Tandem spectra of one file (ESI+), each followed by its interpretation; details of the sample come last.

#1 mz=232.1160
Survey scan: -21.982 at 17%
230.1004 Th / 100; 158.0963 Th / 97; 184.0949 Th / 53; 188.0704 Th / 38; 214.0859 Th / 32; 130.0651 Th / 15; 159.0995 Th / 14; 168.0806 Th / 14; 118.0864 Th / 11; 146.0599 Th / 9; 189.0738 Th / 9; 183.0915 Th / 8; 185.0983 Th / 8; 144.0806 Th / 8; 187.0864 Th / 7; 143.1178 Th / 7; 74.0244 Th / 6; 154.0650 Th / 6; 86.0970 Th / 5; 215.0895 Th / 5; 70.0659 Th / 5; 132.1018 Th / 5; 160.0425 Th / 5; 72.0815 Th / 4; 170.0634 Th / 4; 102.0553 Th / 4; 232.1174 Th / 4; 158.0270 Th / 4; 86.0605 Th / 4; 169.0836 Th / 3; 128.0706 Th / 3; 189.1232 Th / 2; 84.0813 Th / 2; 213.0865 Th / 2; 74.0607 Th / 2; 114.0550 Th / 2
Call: The ion is C13H15N2O2+. What was isolated is the M+1 isotope of that ion. tR 279 s. Energy setting: 30.

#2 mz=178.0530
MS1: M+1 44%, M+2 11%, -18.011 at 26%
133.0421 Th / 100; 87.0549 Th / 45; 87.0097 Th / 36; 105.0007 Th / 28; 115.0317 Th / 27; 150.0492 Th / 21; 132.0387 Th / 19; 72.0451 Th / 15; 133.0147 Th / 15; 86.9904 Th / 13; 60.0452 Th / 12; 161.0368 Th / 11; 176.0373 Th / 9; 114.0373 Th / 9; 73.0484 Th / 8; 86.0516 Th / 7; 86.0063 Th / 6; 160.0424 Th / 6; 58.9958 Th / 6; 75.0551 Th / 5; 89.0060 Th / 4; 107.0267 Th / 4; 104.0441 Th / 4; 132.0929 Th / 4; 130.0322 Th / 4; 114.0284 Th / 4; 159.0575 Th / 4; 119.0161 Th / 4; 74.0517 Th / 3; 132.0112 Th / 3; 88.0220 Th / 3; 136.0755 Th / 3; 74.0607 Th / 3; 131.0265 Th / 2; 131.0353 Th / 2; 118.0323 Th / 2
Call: Neutral losses: C3H9NO2 to 86.9904. Low-mass fragments fit 72.0451 C3H6NO+. No confident formula. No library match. tR 279 s. Energy setting: 30.

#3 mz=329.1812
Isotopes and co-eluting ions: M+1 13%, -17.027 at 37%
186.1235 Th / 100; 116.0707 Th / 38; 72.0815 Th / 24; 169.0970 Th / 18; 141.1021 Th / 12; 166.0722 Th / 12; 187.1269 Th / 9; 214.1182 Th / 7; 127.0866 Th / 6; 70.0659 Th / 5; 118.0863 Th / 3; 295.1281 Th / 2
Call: Tentatively Asn-Val-Pro, CC(C)C(NC(=O)C(N)CC(N)=O)C(=O)N1CCCC1C(=O)O or a related isomer (C14H24N4O5, [M+H]+). tR 280 s. Energy setting: 30.
Ranked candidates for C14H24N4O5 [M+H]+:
0.59 Asn-Val-Pro, CC(C)C(NC(=O)C(N)CC(N)=O)C(=O)N1CCCC1C(=O)O
0.41 other
Annotated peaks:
70.0659: C4H8N+
72.0815: C4H10N+
116.0707: C5H10NO2+
127.0866: C6H11N2O+
141.1021: C7H13N2O+ loss of C7H12N2O4
166.0722: C5H12NO5+ loss of C9H13N3
169.0970: C8H13N2O2+ loss of C6H12N2O3
186.1235: C8H16N3O2+ loss of C6H9NO3
214.1182: C9H16N3O3+ loss of C5H9NO2

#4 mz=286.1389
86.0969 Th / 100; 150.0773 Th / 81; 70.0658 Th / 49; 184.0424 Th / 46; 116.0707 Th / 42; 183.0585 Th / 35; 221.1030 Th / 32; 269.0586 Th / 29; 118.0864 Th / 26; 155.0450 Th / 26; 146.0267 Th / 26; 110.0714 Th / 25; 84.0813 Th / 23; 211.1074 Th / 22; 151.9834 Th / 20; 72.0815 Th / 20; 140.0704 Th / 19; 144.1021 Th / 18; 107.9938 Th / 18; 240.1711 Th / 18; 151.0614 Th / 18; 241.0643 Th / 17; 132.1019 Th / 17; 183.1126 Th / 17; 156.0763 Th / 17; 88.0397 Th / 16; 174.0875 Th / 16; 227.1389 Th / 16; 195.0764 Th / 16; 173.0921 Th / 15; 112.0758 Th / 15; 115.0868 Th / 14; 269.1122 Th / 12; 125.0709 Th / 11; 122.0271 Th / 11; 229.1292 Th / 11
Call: Low-mass fragments fit 174.0875 C6H12N3O3+, 173.0921 C7H13N2O3+, 155.0450 C6H7N2O3+, 151.0614 C6H7N4O+, 150.0773 C6H8N5+, 144.1021 C7H14NO2+, 132.1019 C6H14NO2+, 125.0709 C6H9N2O+, 118.0864 C5H12NO2+, 116.0707 C5H10NO2+, 115.0868 C5H11N2O+, 112.0758 C6H10NO+, 110.0714 C5H8N3+, 88.0397 C3H6NO2+, 86.0969 C5H12N+, 84.0813 C5H10N+, 72.0815 C4H10N+, 70.0658 C4H8N+. No confident formula. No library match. The spectrum may be mixed. tR 281 s. Energy setting: 30.

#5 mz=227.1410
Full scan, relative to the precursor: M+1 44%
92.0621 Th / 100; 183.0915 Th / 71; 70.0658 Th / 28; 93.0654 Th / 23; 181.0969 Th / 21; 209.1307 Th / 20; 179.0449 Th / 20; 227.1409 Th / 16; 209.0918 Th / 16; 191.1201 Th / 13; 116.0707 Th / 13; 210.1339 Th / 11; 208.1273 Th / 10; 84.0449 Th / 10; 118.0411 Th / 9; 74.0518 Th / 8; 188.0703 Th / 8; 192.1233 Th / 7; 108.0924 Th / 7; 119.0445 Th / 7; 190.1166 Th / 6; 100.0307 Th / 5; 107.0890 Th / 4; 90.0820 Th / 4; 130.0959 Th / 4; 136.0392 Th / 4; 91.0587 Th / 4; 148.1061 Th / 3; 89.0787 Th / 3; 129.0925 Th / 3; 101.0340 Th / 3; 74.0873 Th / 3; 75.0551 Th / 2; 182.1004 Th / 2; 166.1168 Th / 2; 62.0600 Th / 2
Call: Neutral losses: H2O to 209.1307, 2 H2O to 191.1201. Low-mass fragments fit 116.0707 C5H10NO2+, 84.0449 C4H6NO+, 70.0658 C4H8N+. No confident formula. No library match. tR 281 s. Energy setting: 30.

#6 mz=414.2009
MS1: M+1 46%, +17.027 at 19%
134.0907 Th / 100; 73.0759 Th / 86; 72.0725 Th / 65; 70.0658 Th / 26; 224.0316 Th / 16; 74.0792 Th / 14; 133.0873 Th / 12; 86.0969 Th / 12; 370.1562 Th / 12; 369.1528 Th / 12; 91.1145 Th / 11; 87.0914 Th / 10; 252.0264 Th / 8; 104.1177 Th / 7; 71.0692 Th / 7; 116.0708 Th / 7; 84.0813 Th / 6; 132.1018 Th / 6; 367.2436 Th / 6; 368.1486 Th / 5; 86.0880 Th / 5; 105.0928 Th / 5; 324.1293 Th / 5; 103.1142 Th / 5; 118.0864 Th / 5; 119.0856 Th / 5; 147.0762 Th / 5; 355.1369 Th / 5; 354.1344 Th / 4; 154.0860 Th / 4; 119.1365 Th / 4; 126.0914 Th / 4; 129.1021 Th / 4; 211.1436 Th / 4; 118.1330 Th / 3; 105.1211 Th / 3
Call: Low-mass fragments fit 132.1018 C6H14NO2+, 116.0708 C5H10NO2+, 87.0914 C4H11N2+, 86.0969 C5H12N+, 84.0813 C5H10N+, 73.0759 C3H9N2+, 70.0658 C4H8N+. No confident formula. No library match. tR 282 s. Energy setting: 30.

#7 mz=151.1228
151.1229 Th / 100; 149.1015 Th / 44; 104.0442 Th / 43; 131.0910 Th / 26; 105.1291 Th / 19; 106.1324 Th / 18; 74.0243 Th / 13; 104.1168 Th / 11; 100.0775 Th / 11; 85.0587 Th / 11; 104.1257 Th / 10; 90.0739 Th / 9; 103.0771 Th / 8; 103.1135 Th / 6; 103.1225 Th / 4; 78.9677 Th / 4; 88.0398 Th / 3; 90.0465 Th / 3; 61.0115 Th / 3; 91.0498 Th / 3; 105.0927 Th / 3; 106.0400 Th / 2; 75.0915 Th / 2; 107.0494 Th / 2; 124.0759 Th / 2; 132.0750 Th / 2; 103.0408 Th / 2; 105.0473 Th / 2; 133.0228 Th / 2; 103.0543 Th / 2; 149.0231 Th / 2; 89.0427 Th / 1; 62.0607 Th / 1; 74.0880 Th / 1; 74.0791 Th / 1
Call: No confident formula. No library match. tR 283 s. Energy setting: 30.

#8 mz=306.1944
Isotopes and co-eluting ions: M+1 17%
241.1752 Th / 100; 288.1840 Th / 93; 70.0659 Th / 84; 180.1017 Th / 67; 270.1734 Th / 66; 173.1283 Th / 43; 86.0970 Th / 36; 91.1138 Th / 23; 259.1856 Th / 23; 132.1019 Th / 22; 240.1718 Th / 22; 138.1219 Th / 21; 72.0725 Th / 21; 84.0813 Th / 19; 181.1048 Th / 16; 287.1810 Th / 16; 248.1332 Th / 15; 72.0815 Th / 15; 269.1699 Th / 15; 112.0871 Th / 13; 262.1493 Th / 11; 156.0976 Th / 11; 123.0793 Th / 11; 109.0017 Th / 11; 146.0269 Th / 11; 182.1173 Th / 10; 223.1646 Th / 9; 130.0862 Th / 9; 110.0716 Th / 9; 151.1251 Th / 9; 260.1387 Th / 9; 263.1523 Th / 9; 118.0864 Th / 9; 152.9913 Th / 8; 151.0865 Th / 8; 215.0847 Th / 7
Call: Neutral losses: H2O to 288.1840, 2 H2O to 270.1734. Low-mass fragments fit 132.1019 C6H14NO2+, 130.0862 C6H12NO2+, 118.0864 C5H12NO2+, 112.0871 C5H10N3+, 110.0716 C5H8N3+, 86.0970 C5H12N+, 84.0813 C5H10N+, 72.0815 C4H10N+, 70.0659 C4H8N+. No confident formula. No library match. tR 283 s. Energy setting: 30.

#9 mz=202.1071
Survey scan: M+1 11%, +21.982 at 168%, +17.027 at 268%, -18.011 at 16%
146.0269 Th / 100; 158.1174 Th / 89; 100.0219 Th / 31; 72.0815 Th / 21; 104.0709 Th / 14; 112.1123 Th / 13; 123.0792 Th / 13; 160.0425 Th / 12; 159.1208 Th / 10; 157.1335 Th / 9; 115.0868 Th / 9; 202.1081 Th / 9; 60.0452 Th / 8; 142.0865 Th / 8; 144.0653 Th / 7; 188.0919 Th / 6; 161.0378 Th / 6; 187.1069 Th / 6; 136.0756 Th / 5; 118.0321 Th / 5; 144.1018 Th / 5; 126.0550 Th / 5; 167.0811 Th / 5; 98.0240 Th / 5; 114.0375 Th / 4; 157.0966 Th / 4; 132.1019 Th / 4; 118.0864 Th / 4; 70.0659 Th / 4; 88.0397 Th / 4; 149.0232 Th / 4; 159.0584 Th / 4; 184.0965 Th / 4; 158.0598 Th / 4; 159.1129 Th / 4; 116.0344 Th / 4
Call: Tentative composition C9H16NO4+. tR 283 s. Energy setting: 30.

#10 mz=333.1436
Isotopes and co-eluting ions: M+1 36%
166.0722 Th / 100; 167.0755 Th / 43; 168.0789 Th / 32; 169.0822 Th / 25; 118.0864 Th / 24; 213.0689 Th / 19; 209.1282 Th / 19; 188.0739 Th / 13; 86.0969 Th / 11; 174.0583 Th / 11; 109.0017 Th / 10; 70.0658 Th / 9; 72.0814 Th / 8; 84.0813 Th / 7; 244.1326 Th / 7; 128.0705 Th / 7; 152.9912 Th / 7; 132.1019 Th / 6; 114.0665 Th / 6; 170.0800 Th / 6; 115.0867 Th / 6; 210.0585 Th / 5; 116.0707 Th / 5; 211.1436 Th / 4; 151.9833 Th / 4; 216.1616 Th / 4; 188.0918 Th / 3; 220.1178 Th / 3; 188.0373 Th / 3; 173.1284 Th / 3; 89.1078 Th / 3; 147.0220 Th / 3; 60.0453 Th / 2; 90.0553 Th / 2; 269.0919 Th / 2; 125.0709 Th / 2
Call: Low-mass fragments fit 132.1019 C6H14NO2+, 128.0705 C6H10NO2+, 118.0864 C5H12NO2+, 115.0867 C5H11N2O+, 114.0665 C4H8N3O+, 86.0969 C5H12N+, 84.0813 C5H10N+, 72.0814 C4H10N+, 70.0658 C4H8N+. No confident formula. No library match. tR 284 s. Energy setting: 30.

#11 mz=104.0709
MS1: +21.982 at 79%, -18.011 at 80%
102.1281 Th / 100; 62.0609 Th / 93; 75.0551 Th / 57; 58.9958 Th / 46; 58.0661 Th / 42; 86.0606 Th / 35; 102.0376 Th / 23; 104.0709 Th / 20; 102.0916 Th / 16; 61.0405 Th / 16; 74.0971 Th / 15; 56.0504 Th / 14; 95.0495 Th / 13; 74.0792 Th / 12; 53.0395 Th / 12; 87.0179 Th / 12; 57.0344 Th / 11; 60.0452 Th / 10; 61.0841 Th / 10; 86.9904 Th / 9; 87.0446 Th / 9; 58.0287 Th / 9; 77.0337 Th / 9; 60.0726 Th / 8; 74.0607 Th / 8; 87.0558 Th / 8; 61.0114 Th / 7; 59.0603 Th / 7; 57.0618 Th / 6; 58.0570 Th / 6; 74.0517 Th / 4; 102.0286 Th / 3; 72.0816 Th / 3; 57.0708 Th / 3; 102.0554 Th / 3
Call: Tentative composition C4H10NO2+. This scan alone may not settle the call. tR 284 s. Energy setting: 30.

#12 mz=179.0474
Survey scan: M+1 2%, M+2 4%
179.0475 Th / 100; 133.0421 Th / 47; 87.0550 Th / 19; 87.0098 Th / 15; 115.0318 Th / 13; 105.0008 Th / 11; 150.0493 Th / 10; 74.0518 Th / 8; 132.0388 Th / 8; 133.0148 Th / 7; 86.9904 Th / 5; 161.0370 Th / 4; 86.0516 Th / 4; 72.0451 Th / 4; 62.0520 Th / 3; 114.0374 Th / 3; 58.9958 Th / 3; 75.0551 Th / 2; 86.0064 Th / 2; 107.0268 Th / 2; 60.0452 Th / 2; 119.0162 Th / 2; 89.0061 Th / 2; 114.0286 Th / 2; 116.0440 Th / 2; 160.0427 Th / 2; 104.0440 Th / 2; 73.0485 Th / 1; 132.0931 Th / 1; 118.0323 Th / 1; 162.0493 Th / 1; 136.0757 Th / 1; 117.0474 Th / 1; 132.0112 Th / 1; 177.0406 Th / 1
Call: Neutral losses: CH2O2 to 133.0421, CH2O2 + H2O to 115.0318. Low-mass fragments fit 87.0550 C3H7N2O+, 72.0451 C3H6NO+. No confident formula. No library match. tR 284 s. Energy setting: 30.

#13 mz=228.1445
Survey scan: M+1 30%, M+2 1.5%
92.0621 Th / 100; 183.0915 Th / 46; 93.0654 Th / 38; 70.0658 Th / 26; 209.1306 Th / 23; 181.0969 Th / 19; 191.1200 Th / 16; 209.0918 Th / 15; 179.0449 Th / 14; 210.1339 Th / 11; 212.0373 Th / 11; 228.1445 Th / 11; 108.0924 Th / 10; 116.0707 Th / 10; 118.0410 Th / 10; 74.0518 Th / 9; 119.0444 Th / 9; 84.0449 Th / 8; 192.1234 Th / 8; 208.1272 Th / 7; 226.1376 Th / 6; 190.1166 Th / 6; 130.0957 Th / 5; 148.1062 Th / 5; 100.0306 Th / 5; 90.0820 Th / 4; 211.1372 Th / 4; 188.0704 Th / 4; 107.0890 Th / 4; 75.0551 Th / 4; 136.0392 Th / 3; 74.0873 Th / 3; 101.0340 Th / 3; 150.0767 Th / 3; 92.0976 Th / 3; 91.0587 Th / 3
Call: No confident formula. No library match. tR 287 s. Energy setting: 30.

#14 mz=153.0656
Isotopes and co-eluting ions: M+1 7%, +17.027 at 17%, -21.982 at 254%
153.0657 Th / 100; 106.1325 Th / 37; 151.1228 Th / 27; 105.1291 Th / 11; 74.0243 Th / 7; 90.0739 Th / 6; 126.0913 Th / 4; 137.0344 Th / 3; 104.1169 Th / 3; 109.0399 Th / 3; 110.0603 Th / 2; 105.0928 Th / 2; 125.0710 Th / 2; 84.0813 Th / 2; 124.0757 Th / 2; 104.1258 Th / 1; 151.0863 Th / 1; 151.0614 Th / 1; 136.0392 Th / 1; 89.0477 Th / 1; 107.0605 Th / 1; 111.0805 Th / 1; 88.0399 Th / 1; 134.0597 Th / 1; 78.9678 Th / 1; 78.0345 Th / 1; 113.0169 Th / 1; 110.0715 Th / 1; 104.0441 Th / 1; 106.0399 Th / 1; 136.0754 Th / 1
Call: Tentative composition C7H9N2O2+. tR 287 s. Energy setting: 30.

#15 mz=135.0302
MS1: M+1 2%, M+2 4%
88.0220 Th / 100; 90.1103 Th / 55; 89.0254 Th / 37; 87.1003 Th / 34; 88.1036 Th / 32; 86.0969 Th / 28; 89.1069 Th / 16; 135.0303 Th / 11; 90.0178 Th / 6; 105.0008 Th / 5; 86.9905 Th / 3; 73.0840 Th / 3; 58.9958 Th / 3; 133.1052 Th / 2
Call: The ion is C4H8NO2S+. What was isolated is the M+1 isotope of that ion. tR 288 s. Energy setting: 30.

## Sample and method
Sample origin: Mus musculus gut microbiota
Mass spectrometer: Thermo Q Exactive Orbitrap
Material: culture medium of fecal microbiota
Method: HILIC positive mode
Time: 24 h
Dose: 4 g/L
Treatment: 13C-inulin
This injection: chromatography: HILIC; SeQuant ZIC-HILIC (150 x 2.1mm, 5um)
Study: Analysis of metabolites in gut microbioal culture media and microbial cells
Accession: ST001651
